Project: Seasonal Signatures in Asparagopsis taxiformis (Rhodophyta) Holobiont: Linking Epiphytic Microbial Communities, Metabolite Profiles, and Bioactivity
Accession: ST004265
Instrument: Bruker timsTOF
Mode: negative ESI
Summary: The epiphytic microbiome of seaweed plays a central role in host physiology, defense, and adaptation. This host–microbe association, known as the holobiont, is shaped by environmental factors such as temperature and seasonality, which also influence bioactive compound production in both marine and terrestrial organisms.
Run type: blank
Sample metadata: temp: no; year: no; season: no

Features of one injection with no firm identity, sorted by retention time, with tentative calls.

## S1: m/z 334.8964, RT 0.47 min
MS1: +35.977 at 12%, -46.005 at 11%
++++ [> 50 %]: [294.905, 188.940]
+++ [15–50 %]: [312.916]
Reads as inorganic or metal-containing ion.

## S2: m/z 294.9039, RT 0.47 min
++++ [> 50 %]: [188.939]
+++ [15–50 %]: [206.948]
Reads as inorganic or metal-containing ion.

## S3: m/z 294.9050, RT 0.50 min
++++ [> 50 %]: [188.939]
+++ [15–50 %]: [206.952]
Reads as inorganic or metal-containing ion.

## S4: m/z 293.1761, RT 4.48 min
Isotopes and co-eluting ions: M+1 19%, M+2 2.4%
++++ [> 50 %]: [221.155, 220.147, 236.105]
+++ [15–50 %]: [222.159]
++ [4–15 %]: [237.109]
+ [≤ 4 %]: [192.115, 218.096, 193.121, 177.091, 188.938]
[M-H]- of C17H26O4; a weak lead is CC(C)(C)C1=CC(O)(CCC(=O)O)C=C(C(C)(C)C)C1=O or something close to it. Class: Prenol lipids.
Peak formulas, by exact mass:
220.147 C14H20O2-•
221.155 C14H21O2- (C3H4O2 lost)
236.105 C13H16O4-•
Candidates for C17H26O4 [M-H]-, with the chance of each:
CC(C)(C)C1=CC(O)(CCC(=O)O)C=C(C(C)(C)C)C1=O, p=0.34
2-(3,5-ditert-butyl-4-hydroxyphenoxy)propanoic acid, CC(Oc1cc(C(C)(C)C)c(O)c(C(C)(C)C)c1)C(=O)O, p=0.10
something else, p=0.56

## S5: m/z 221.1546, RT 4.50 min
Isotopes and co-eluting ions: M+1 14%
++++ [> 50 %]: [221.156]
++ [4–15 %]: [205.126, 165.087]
The ion is C14H21O2-. May be an in-source fragment.

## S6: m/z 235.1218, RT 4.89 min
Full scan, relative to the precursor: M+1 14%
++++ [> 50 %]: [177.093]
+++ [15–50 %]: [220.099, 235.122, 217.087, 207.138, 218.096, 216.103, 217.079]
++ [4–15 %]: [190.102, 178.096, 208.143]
Losses from the precursor: NH3 to 218.096. Ranked ion formulas (unconfirmed): C10H20ClN2O2- (score 0.12, explains 61%).

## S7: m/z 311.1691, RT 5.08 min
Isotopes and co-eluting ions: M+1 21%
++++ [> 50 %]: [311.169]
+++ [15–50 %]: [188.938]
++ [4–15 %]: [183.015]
Tentative composition C17H27O3S-. A better scan would help confirm this.

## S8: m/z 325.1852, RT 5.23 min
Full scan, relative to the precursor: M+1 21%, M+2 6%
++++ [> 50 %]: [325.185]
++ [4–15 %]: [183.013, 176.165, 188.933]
Tentative composition C18H29O3S-.
